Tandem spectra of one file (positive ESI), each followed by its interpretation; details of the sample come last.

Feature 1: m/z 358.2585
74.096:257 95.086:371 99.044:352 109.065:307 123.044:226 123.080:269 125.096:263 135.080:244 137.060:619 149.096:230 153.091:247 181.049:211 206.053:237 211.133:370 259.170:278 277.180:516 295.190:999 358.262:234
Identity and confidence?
Ion formula probably C19H36NO5+. tR 3.6 min.
Assigned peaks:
- m/z 74.096 C4H12N+
- m/z 95.086 C7H11+
- m/z 99.044 C5H7O2+
- m/z 109.065 C7H9O+
- m/z 123.044 C7H7O2+
- m/z 123.080 C8H11O+
- m/z 125.096 C8H13O+
- m/z 135.080 C9H11O+
- m/z 137.060 C8H9O2+
- m/z 149.096 C10H13O+
- m/z 153.091 C9H13O2+
- m/z 181.049 C9H9O4+ (C10H27NO lost)
- m/z 211.133 C12H19O3+ (C7H17NO2 lost)
- m/z 259.170 C17H23O2+ (C2H13NO3 lost)
- m/z 277.180 C17H25O3+ (C2H11NO2 lost)
- m/z 295.190 C17H27O4+ (C2H9NO lost)
- m/z 358.262 C19H36NO5+ precursor

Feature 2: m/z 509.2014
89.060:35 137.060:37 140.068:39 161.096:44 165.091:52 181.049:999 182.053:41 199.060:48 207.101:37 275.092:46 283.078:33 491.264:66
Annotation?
C25H33O11+; most likely C25H32O11 as [M+H]+. No structure assigned. Class: Tannins. This scan alone may not settle the call. tR 3.7 min.
Ranked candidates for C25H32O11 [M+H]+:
- COc1cc(C(=O)OCC2OC(Oc3cc(C)c(O)cc3C(C)C)C(O)C(O)C2O)cc(OC)c1O (in silico) 11%
- other 89%
Assigned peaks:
- m/z 161.096 C11H13O+
- m/z 165.091 C10H13O2+
- m/z 181.049 C9H9O4+
- m/z 199.060 C9H11O5+
- m/z 275.092 C15H15O5+

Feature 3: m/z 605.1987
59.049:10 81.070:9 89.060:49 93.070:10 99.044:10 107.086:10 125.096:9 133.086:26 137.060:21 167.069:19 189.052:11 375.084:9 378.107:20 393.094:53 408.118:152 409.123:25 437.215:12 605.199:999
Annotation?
C31H34NaO11+; most likely C31H34O11 as [M+Na]+. No structure assigned. tR 4.3 min.
Ranked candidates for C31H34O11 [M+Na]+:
- buddlenol A, COc1cc(C(O)C(CO)Oc2c(OC)cc(C3Oc4c(OC)cc(C=CC=O)cc4C3CO)cc2OC)ccc1O 38%
- other 62%
Assigned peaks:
- m/z 59.049 C3H7O+
- m/z 81.070 C6H9+
- m/z 89.060 C4H9O2+
- m/z 93.070 C7H9+
- m/z 99.044 C5H7O2+
- m/z 107.086 C8H11+
- m/z 125.096 C8H13O+
- m/z 133.086 C6H13O3+
- m/z 137.060 C8H9O2+
- m/z 167.069 C9H11O3+
- m/z 189.052 C9H10NaO3+
- m/z 375.084 C20H16NaO6+
- m/z 378.107 C20H19NaO6+•
- m/z 393.094 C20H18NaO7+
- m/z 408.118 C21H21NaO7+•
- m/z 605.199 C31H34NaO11+ precursor

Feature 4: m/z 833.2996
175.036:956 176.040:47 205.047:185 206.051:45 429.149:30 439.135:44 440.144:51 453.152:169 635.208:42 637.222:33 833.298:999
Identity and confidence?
C42H50NaO16+; most likely C42H50O16 as [M+Na]+. No structure assigned. tR 4.5 min.
Ranked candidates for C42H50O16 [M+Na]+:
- COc1cc(C(O)C(CO)Oc2c(OC)cc(C3OCC4C(c5cc(OC)c(OC(CO)C(O)c6ccc(O)c(OC)c6)c(OC)c5)OCC34)cc2OC)ccc1O 22%
- COc1cc(C(O)C(CO)Oc2ccc(C(O)C(CO)Oc3c(OC)cc(C4OCC5C(c6cc(OC)c(O)c(OC)c6)OCC45)cc3OC)cc2OC)ccc1O 6%
- COc1cc(C(O)C(CO)Oc2c(OC)cc(C(O)C(CO)Oc3c(OC)cc(C4Oc5c(OC)cc(C=CCO)cc5C4CO)cc3OC)cc2OC)ccc1O 5%
- COc1cc(C(O)C(CO)Oc2c(OC)cc(C3OCC4C(c5cc(OC)c(OC(CO)C(O)c6cccc(O)c6OC)c(OC)c5)OCC34)cc2OC)ccc1O 4%
- other 63%
Assigned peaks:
- m/z 175.036 C8H8NaO3+
- m/z 205.047 C9H10NaO4+
- m/z 439.135 C22H24NaO8+
- m/z 453.152 C23H26NaO8+
- m/z 635.208 C32H36NaO12+ (C10H14O4 lost)
- m/z 833.298 C42H50NaO16+ precursor

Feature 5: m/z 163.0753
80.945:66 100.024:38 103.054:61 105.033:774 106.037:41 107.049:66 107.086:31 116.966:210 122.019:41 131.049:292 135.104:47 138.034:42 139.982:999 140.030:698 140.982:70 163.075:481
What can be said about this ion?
Ion formula probably C10H11O2+. Possibly formed in the source. tR 4.7 min.

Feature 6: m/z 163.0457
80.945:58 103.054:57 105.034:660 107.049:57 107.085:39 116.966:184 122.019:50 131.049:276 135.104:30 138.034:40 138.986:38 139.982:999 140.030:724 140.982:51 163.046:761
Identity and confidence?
Low-mass fragments fit 103.054 C8H7+. No formula scored well. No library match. tR 4.8 min.

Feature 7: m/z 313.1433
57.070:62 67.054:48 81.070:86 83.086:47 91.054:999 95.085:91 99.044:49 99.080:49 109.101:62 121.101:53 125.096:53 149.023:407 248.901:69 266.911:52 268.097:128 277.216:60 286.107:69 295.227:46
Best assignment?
[M+H]+ of C19H20O4; probably Benzyl butyl phthalate, CCCCOC(=O)c1ccccc1C(=O)OCc1ccccc1 or a near isomer. Class: Benzene and substituted derivatives. tR 5.1 min.
Ranked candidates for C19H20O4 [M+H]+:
- Benzyl butyl phthalate, CCCCOC(=O)c1ccccc1C(=O)OCc1ccccc1 46%
- other 54%
Assigned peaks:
- m/z 57.070 C4H9+
- m/z 67.054 C5H7+
- m/z 81.070 C6H9+
- m/z 83.086 C6H11+
- m/z 91.054 C7H7+
- m/z 95.085 C7H11+
- m/z 99.044 C5H7O2+
- m/z 99.080 C6H11O+
- m/z 109.101 C8H13+
- m/z 125.096 C8H13O+ (C11H8O3 lost)
- m/z 149.023 C8H5O3+ (C11H16O lost)

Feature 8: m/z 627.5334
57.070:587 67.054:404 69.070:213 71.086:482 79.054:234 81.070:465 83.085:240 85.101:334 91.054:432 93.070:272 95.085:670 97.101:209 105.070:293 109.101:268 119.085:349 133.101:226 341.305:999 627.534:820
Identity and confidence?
Ion formula probably C41H71O4+. tR 5.7 min.
Assigned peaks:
- m/z 57.070 C4H9+
- m/z 67.054 C5H7+
- m/z 69.070 C5H9+
- m/z 71.086 C5H11+
- m/z 79.054 C6H7+
- m/z 81.070 C6H9+
- m/z 83.085 C6H11+
- m/z 85.101 C6H13+
- m/z 91.054 C7H7+
- m/z 93.070 C7H9+
- m/z 95.085 C7H11+
- m/z 97.101 C7H13+
- m/z 105.070 C8H9+
- m/z 109.101 C8H13+
- m/z 119.085 C9H11+
- m/z 133.101 C10H13+
- m/z 341.305 C21H41O3+
- m/z 627.534 C41H71O4+ precursor

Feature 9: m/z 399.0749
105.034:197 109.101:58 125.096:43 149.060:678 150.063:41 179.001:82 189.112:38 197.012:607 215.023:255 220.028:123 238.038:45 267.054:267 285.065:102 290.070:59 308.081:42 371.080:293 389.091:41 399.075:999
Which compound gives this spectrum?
Mass differences fit CO to 371.080. Low-mass fragments fit 125.096 C8H13O+, 109.101 C8H13+. No formula scored well. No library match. tR 6.0 min.

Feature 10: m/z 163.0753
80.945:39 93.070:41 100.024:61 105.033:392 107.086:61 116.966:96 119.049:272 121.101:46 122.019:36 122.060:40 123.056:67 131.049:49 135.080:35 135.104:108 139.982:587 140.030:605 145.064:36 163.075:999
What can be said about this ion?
Ion formula probably C10H11O2+. tR 6.3 min.

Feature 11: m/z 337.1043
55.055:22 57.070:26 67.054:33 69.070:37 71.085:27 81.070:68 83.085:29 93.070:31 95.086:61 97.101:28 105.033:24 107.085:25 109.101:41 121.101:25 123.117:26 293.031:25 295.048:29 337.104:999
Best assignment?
C18H18NaO5+; most likely C18H18O5 as [M+Na]+. No structure assigned. tR 6.5 min.
Assigned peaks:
- m/z 55.055 C4H7+
- m/z 57.070 C4H9+
- m/z 67.054 C5H7+
- m/z 69.070 C5H9+
- m/z 71.085 C5H11+
- m/z 81.070 C6H9+
- m/z 83.085 C6H11+
- m/z 93.070 C7H9+
- m/z 95.086 C7H11+
- m/z 97.101 C7H13+
- m/z 105.033 C7H5O+
- m/z 107.085 C8H11+
- m/z 109.101 C8H13+
- m/z 337.104 C18H18NaO5+ precursor

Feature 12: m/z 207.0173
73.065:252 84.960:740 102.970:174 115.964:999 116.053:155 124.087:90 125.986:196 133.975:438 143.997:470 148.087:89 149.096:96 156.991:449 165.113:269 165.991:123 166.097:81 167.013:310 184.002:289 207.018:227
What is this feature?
No formula scored well. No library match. tR 7.4 min.

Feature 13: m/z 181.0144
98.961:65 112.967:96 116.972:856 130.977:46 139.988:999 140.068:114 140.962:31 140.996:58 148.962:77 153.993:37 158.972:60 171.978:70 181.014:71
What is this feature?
Reads as inorganic or metal-containing ion. tR 7.7 min.

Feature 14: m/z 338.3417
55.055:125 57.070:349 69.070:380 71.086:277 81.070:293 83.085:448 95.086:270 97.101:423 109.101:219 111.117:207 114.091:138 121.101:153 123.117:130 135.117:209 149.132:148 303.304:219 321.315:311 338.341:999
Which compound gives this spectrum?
C22H44NO+; most likely C22H43NO as [M+H]+. No structure assigned. Class: Fatty Acyls. tR 7.7 min.
Assigned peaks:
- m/z 55.055 C4H7+
- m/z 57.070 C4H9+
- m/z 69.070 C5H9+
- m/z 71.086 C5H11+
- m/z 81.070 C6H9+
- m/z 83.085 C6H11+
- m/z 95.086 C7H11+
- m/z 97.101 C7H13+
- m/z 109.101 C8H13+
- m/z 111.117 C8H15+
- m/z 114.091 C6H12NO+
- m/z 123.117 C9H15+
- m/z 135.117 C10H15+
- m/z 149.132 C11H17+ (C11H27NO lost)
- m/z 303.304 C22H39+ (H2O + NH3 lost)
- m/z 321.315 C22H41O+ (NH3 lost)
- m/z 338.341 C22H44NO+ precursor

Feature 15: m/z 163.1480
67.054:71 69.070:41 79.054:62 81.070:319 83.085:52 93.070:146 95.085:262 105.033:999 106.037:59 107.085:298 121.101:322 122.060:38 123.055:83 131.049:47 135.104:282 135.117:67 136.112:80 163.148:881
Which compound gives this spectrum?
The ion is C12H19+. tR 8.5 min.
Assigned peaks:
- m/z 67.054 C5H7+ (C7H12 lost)
- m/z 69.070 C5H9+ (C7H10 lost)
- m/z 79.054 C6H7+ (C6H12 lost)
- m/z 81.070 C6H9+ (C6H10 lost)
- m/z 83.085 C6H11+ (C6H8 lost)
- m/z 93.070 C7H9+ (C5H10 lost)
- m/z 95.085 C7H11+ (C5H8 lost)
- m/z 107.085 C8H11+ (C4H8 lost)
- m/z 135.117 C10H15+ (C2H4 lost)
- m/z 163.148 C12H19+ precursor

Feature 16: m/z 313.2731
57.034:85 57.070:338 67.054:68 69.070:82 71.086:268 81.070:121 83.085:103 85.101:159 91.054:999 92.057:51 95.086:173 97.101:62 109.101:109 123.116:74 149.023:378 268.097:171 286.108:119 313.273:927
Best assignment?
Tentatively the lipid MG 16:0 (C19H38O4, [M+H-H2O]+). tR 8.6 min.
Assigned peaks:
- m/z 57.034 C3H5O+
- m/z 57.070 C4H9+
- m/z 67.054 C5H7+
- m/z 69.070 C5H9+
- m/z 71.086 C5H11+
- m/z 81.070 C6H9+
- m/z 83.085 C6H11+
- m/z 85.101 C6H13+
- m/z 91.054 C7H7+
- m/z 95.086 C7H11+
- m/z 97.101 C7H13+
- m/z 109.101 C8H13+
- m/z 123.116 C9H15+ (C10H22O3 lost)
- m/z 313.273 C19H37O3+ precursor

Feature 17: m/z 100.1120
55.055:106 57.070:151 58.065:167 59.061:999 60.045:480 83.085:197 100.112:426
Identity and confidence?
C6H14N+; most likely C6H13N as [M+H]+. No structure assigned. Some main peaks are unassigned, so the spectrum may be mixed. tR 8.9 min.

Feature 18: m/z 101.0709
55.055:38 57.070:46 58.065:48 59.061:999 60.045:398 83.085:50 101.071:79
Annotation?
Ion formula probably C4H9N2O+. tR 8.9 min.
Assigned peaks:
- m/z 58.065 C3H8N+ (HNCO lost)
- m/z 59.061 C2H7N2+ (C2H2O lost)
- m/z 60.045 C2H6NO+ (C2H3N lost)
- m/z 101.071 C4H9N2O+ precursor

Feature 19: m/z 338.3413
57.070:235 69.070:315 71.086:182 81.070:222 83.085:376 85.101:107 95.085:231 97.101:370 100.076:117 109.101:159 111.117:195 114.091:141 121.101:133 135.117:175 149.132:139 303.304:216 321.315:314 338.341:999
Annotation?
C22H44NO+; most likely C22H43NO as [M+H]+. No structure assigned. Class: Fatty Acyls. tR 9.1 min.
Assigned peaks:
- m/z 57.070 C4H9+
- m/z 69.070 C5H9+
- m/z 71.086 C5H11+
- m/z 81.070 C6H9+
- m/z 83.085 C6H11+
- m/z 85.101 C6H13+
- m/z 95.085 C7H11+
- m/z 97.101 C7H13+
- m/z 100.076 C5H10NO+
- m/z 109.101 C8H13+
- m/z 111.117 C8H15+
- m/z 114.091 C6H12NO+
- m/z 135.117 C10H15+
- m/z 149.132 C11H17+ (C11H27NO lost)
- m/z 303.304 C22H39+ (H2O + NH3 lost)
- m/z 321.315 C22H41O+ (NH3 lost)
- m/z 338.341 C22H44NO+ precursor

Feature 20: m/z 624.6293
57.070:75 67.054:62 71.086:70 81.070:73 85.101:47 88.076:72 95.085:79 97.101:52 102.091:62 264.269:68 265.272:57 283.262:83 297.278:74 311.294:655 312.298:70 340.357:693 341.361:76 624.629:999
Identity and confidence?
Tentatively 2-[2-hydroxyethyl(octadecyl)amino]ethyl octadecanoate, CCCCCCCCCCCCCCCCCCN(CCO)CCOC(=O)CCCCCCCCCCCCCCCCC or a related isomer (C40H81NO3, [M+H]+). Class: Fatty Acyls. tR 9.2 min.
Ranked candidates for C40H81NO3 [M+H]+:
- 2-[2-hydroxyethyl(octadecyl)amino]ethyl octadecanoate, CCCCCCCCCCCCCCCCCCN(CCO)CCOC(=O)CCCCCCCCCCCCCCCCC 66%
- other 34%
Assigned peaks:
- m/z 57.070 C4H9+
- m/z 67.054 C5H7+
- m/z 71.086 C5H11+
- m/z 81.070 C6H9+
- m/z 85.101 C6H13+
- m/z 88.076 C4H10NO+
- m/z 95.085 C7H11+
- m/z 97.101 C7H13+
- m/z 102.091 C5H12NO+
- m/z 264.269 C18H34N+
- m/z 283.262 C18H35O2+
- m/z 297.278 C19H37O2+
- m/z 311.294 C20H39O2+
- m/z 340.357 C22H46NO+
- m/z 624.629 C40H82NO3+ precursor

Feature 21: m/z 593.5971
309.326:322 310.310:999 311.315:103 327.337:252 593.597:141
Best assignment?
[M+H]+ of C38H76N2O2; probably CCCCCCCCCCCCCCCCCC(=O)NCCNC(=O)CCCCCCCCCCCCCCCCC or a near isomer. Class: Fatty Acyls. tR 9.4 min.
Ranked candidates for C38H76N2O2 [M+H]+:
- CCCCCCCCCCCCCCCCCC(=O)NCCNC(=O)CCCCCCCCCCCCCCCCC 75%
- other 25%
Assigned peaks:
- m/z 309.326 C20H41N2+
- m/z 310.310 C20H40NO+
- m/z 327.337 C20H43N2O+
- m/z 593.597 C38H77N2O2+ precursor

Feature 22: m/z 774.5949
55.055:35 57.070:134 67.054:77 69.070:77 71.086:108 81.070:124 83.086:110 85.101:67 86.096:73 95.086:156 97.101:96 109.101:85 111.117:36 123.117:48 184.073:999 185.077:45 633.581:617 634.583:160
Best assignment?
Low-mass fragments fit 109.101 C8H13+, 97.101 C7H13+, 95.086 C7H11+, 86.096 C5H12N+, 85.101 C6H13+, 83.086 C6H11+, 81.070 C6H9+, 71.086 C5H11+, 69.070 C5H9+, 67.054 C5H7+, 57.070 C4H9+. No formula scored well. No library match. tR 9.4 min.

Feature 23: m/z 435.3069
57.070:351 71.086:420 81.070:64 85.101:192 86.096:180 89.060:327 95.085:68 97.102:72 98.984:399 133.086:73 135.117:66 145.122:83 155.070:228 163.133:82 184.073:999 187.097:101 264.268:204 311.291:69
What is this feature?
Low-mass fragments fit 163.133 C8H19O3+, 155.070 C8H11O3+, 145.122 C8H17O2+, 135.117 C10H15+, 133.086 C6H13O3+, 97.102 C7H13+, 95.085 C7H11+, 89.060 C4H9O2+, 86.096 C5H12N+, 85.101 C6H13+, 81.070 C6H9+, 71.086 C5H11+, 57.070 C4H9+. Often a marker: 89.060 (polyethylene glycol unit); isomers are possible. No formula scored well. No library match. tR 9.8 min.

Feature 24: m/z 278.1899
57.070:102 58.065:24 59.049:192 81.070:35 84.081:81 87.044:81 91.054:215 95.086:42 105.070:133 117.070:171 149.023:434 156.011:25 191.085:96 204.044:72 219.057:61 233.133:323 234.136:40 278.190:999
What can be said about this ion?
The ion is C20H24N+. Class: Dibenzocycloheptenes. tR 10.0 min.
Assigned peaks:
- m/z 57.070 C4H9+
- m/z 58.065 C3H8N+
- m/z 81.070 C6H9+ (C14H15N lost)
- m/z 84.081 C5H10N+ (C15H14 lost)
- m/z 91.054 C7H7+ (C13H17N lost)
- m/z 95.086 C7H11+ (C13H13N lost)
- m/z 105.070 C8H9+ (C12H15N lost)
- m/z 117.070 C9H9+ (C11H15N lost)
- m/z 191.085 C15H11+ (C5H13N lost)
- m/z 233.133 C18H17+ (C2H7N lost)
- m/z 278.190 C20H24N+ precursor

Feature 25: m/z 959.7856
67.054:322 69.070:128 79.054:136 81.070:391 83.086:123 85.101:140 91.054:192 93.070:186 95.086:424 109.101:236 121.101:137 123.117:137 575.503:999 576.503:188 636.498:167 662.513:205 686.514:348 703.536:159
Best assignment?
Low-mass fragments fit 123.117 C9H15+, 109.101 C8H13+, 95.086 C7H11+, 93.070 C7H9+, 91.054 C7H7+, 85.101 C6H13+, 83.086 C6H11+, 81.070 C6H9+, 79.054 C6H7+, 69.070 C5H9+, 67.054 C5H7+. Often a marker: 91.054 (benzyl or tropylium); isomers are possible. No formula scored well. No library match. tR 10.0 min.

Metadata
Mass spectrometer: Q Exactive
Method: C18 positive ESI Q Exactive Plus
Run type: blank
Project: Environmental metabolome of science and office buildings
